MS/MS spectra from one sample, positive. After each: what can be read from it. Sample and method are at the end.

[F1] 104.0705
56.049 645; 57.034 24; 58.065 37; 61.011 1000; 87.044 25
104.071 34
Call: Ion C4H10NO2+, likely [M+H]+ of C4H9NO2; structure open. Much of the strong signal is not assigned to this ion. The spectrum may be mixed. Retention time: 423 s. Collision energy 50.

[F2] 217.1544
55.054 83 "C4H7+"; 56.050 37; 67.054 35; 70.065 126 "C4H8N+"; 72.081 377 "C4H10N+"
84.081 1000 "C5H10N+"; 85.065 69 "C5H9O+"; 129.102 133 "C6H13N2O+ loss of C4H8O2"; 130.086 73 "C6H12NO2+ loss of C4H9NO"; 154.086 29
Call: Ion C10H21N2O3+, likely [M+H]+ of C10H20N2O3; structure open. (p = 0.82) The spectrum may be mixed. Retention time: 423 s. Collision energy 50.
Possible structures for C10H20N2O3 [M+H]+ (probability): Valylvaline, CC(C)C(N)C(=O)NC(C(=O)O)C(C)C: 0.12; something else: 0.88

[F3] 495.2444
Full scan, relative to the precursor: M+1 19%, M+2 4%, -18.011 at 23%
70.065 1000 "C4H8N+"; 72.081 346 "C4H10N+"; 73.084 116; 74.060 139 "C3H8NO+"; 84.044 173 "C4H6NO+"
86.097 197 "C5H12N+"; 102.055 83 "C4H8NO2+"; 140.070 60 "C7H10NO2+"; 154.917 60; 181.097 176 "C9H13N2O2+"
203.103 146 "C8H15N2O4+"; 204.106 83; 209.092 197 "C10H13N2O3+"; 215.994 64; 231.098 128 "C9H15N2O5+"
232.099 130 "C16H12N2+•"; 399.016 62
Call: Ion C23H35N4O8+, likely [M+H]+ of C23H34N4O8; structure open. Class: Carboxylic acids and derivatives. A better scan would help confirm this. (p = 0.93). Retention time: 424 s. Collision energy 50.
Possible structures for C23H34N4O8 [M+H]+ (probability): CC(C)C(NC(=O)C(CCC(=O)O)NC(=O)C(N)C(C)O)C(=O)NC(Cc1ccccc1)C(=O)O (in silico): 0.19; something else: 0.81

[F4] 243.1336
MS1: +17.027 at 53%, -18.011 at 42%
57.928 124; 69.070 176 "C5H9+"; 70.065 309 "C4H8N+"; 78.940 126; 84.044 597 "C4H6NO+"
84.081 827 "C5H10N+"; 86.096 645 "C5H12N+"; 98.060 433 "C5H8NO+"; 98.096 1000 "C6H12N+"; 132.102 177 "C6H14NO2+"
138.079 152 "C7H10N2O+•"; 141.067 126 "C6H9N2O2+"; 151.123 277 "C9H15N2+ loss of C2H4O4"; 153.102 203 "C8H13N2O+ loss of C3H6O3"; 197.129 431 "C10H17N2O2+ loss of CH2O2"
222.066 122; 243.135 388 "C11H19N2O4+ precursor"
Call: Ion formula C11H19N2O4+; adduct and structure open. A better scan would help confirm this. (p = 0.97). Retention time: 424 s. Collision energy 50.

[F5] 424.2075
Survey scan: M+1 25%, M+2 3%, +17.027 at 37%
84.044 161 "C4H6NO+"; 85.048 46; 86.096 232 "C5H12N+"; 87.100 48; 91.054 177 "C7H7+"
92.057 100; 102.055 69 "C4H8NO2+"; 103.059 21; 119.049 138 "C8H7O+"; 120.052 84
132.102 83 "C6H14NO2+"; 133.106 37; 136.076 1000 "C8H10NO+"; 137.079 615; 197.129 26
198.132 41; 202.087 21; 203.090 21; 243.135 37; 244.137 43
265.118 44 "C13H17N2O4+"; 266.121 85
Call: [M+H]+ of C20H29N3O7; a weak lead is Tyr-Glu-Leu, CC(C)CC(NC(=O)C(CCC(=O)O)NC(=O)C(N)Cc1ccc(O)cc1)C(=O)O or something close to it. (p = 0.52). Retention time: 425 s. Collision energy 50.
Possible structures for C20H29N3O7 [M+H]+ (probability): Tyr-Glu-Leu, CC(C)CC(NC(=O)C(CCC(=O)O)NC(=O)C(N)Cc1ccc(O)cc1)C(=O)O: 0.06; Tyr-Glu-Ile, CCC(C)C(NC(=O)C(CCC(=O)O)NC(=O)C(N)Cc1ccc(O)cc1)C(=O)O: 0.04; something else: 0.90

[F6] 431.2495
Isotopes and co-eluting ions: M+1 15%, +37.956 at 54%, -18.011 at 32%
56.050 170 "C3H6N+"; 70.065 1000 "C4H8N+"; 72.081 229 "C4H10N+"; 74.061 127 "C3H8NO+"; 84.081 806 "C5H10N+"
86.096 692 "C5H12N+"; 92.098 127; 110.096 340 "C7H12N+"; 110.841 115; 129.103 252 "C6H13N2O+"
138.174 133; 155.118 417 "C8H15N2O+"; 163.944 127; 343.127 120
Call: Ion formula probably C19H35N4O7+. (p = 0.57). Retention time: 425 s. Collision energy 50.

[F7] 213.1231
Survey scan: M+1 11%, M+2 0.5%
70.065 1000 "C4H8N+"; 116.070 117 "C5H10NO2+ loss of C5H7NO"; 213.123 56 "C10H17N2O3+ precursor"
Call: [M+H]+ of C10H16N2O3; a weak lead is Pro-Pro, O=C(O)C1CCCN1C(=O)C1CCCN1 or something close to it. Class: Carboxylic acids and derivatives. (p = 0.60). Retention time: 426 s. Collision energy 50.
Possible structures for C10H16N2O3 [M+H]+ (probability): Pro-Pro, O=C(O)C1CCCN1C(=O)C1CCCN1: 0.60; something else: 0.40

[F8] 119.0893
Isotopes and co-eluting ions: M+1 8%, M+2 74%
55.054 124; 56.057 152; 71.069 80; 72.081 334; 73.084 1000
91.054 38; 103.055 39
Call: Losses from the precursor: CH2O2 to 73.084. No formula scored well. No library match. Retention time: 426 s. Collision energy 50.

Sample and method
Species: Escherichia coli
Instrument: Thermo Orbitrap Exploris 240
Treatment: untreated growth control
Strain: clinical isolate
Material: culture supernatant
Time: 4 h
Study: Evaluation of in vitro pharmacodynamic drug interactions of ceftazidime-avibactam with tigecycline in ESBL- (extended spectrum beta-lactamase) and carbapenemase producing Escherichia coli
